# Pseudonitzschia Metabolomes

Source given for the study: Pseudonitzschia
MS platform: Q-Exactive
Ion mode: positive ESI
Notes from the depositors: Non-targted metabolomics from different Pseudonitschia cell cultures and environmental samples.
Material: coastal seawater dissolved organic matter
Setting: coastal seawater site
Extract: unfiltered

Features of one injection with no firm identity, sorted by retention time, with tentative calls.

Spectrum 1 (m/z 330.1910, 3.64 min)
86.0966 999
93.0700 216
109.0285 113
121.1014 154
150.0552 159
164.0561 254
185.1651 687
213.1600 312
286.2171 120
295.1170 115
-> Fragments with one fitting formula: 121.1014 C9H13+, 109.0285 C6H5O2+, 93.0700 C7H9+, 86.0966 C5H12N+. Often a marker: 86.0966 (leucine or isoleucine immonium); isomers are possible. No confident formula. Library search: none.

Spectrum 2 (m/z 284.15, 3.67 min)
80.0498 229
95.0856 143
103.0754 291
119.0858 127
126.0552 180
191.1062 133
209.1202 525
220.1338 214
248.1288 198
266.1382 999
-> Fragments with one fitting formula: 126.0552 C6H8NO2+, 119.0858 C9H11+, 103.0754 C5H11O2+, 95.0856 C7H11+, 80.0498 C5H6N+. No confident formula. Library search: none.

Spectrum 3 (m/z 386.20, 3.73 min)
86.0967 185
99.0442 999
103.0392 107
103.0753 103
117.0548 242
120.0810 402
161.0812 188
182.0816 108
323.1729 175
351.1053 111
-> Fragments with one fitting formula: 161.0812 C7H13O4+, 120.0810 C8H10N+, 117.0548 C5H9O3+, 103.0753 C5H11O2+, 103.0392 C4H7O3+, 99.0442 C5H7O2+, 86.0967 C5H12N+. Often a marker: 120.0810 (phenylalanine immonium), 86.0967 (leucine or isoleucine immonium); isomers are possible. No confident formula. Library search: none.
